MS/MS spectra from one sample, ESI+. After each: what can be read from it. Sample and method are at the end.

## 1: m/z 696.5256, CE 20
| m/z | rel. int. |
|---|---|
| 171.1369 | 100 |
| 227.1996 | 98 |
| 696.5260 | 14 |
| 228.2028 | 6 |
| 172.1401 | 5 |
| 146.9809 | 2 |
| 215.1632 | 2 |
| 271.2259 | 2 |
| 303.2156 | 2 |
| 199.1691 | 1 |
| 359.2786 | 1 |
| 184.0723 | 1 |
Ion formula C36H74NO11+; adduct and structure open.

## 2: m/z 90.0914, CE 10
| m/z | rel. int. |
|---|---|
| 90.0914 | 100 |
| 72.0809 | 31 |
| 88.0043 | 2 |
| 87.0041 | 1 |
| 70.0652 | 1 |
C4H12NO+; most likely C4H11NO as [M+H]+. No structure assigned. Estimated probability 0.88.
Assigned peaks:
- 72.0809 C4H10N+
- 90.0914 C4H12NO+ (precursor)
Structure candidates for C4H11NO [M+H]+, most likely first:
- Dimethylethanolamine, CN(C)CCO 30%
- 2-(ethylamino)ethanol, CCNCCO 6%
- N-methylpropan-1-amine oxide, CCC[NH+](C)[O-] 5%
- not listed 59%

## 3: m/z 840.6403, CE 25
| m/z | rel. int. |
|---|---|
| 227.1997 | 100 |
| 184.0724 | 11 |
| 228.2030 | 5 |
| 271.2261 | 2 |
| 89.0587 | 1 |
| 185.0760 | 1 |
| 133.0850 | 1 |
Likely CCCCCCCCCCCC(=O)OCCOCCOCCOCCOCCOCCOCCOCCOCCOCCOC(=O)CCCCCCCCCCC or a close isomer (C44H86O13, [M+NH4]+). Estimated probability 0.79.
Assigned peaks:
- 184.0724 C9H12O4+•
- 227.1997 C14H27O2+
Structure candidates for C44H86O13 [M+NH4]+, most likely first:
- CCCCCCCCCCCC(=O)OCCOCCOCCOCCOCCOCCOCCOCCOCCOCCOC(=O)CCCCCCCCCCC 79%
- not listed 21%

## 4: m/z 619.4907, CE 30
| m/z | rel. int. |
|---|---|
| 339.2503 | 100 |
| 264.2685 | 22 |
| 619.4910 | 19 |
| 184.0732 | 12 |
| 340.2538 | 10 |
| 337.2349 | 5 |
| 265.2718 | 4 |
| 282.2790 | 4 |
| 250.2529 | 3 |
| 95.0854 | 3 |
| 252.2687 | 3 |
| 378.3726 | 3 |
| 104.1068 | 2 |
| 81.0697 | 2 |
Tentative composition C36H68NaO6+. Estimated probability 0.61.
Assigned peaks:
- 184.0732 C9H12O4+•
- 337.2349 C18H34NaO4+
- 339.2503 C18H36NaO4+
- 619.4910 C36H68NaO6+ (precursor)

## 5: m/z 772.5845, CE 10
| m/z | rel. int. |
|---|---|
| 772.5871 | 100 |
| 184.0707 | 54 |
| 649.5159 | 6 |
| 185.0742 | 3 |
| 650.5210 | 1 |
Tentative composition C43H83NO8P+.

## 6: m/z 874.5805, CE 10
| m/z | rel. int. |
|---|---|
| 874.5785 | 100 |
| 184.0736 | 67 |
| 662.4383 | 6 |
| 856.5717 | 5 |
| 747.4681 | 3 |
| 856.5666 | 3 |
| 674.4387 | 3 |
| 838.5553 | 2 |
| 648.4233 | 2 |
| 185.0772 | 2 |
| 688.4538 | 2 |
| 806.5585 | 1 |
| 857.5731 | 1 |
Tentative composition C46H85NO12P+. Estimated probability 0.72.
Assigned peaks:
- 184.0736 C5H15NO4P+
- 662.4383 C34H65NO9P+
- 856.5717 C46H83NO11P+
- 874.5785 C46H85NO12P+ (precursor)

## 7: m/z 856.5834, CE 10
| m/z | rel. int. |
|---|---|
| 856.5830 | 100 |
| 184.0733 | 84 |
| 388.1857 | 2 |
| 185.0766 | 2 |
Probably PC 42:9, C50H82NO8P, as [M+H]+. Estimated probability 0.72.
Assigned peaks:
- 184.0733 C5H15NO4P+
- 856.5830 C50H83NO8P+ (precursor)

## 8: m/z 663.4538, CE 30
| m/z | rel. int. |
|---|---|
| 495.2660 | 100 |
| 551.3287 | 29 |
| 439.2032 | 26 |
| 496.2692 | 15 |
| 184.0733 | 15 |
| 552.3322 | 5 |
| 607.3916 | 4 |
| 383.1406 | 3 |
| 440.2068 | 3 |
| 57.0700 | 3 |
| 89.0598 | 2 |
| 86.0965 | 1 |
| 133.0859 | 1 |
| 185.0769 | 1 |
[M+H]+ of C42H63O4P, probably Tris(2,4-di-tert-butylphenyl)phosphate, CC(C)(C)c1ccc(OP(=O)(Oc2ccc(C(C)(C)C)cc2C(C)(C)C)Oc2ccc(C(C)(C)C)cc2C(C)(C)C)c(C(C)(C)C)c1. Likely class: Organic phosphoric acids and derivatives. Estimated probability 0.82.
Assigned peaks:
- 439.2032 C26H32O4P+
- 495.2660 C30H40O4P+
- 551.3287 C34H48O4P+
Structure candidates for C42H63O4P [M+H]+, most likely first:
- Tris(2,4-di-tert-butylphenyl)phosphate, CC(C)(C)c1ccc(OP(=O)(Oc2ccc(C(C)(C)C)cc2C(C)(C)C)Oc2ccc(C(C)(C)C)cc2C(C)(C)C)c(C(C)(C)C)c1 82%
- not listed 18%

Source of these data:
Species named by the depositors: Homo sapiens
Study: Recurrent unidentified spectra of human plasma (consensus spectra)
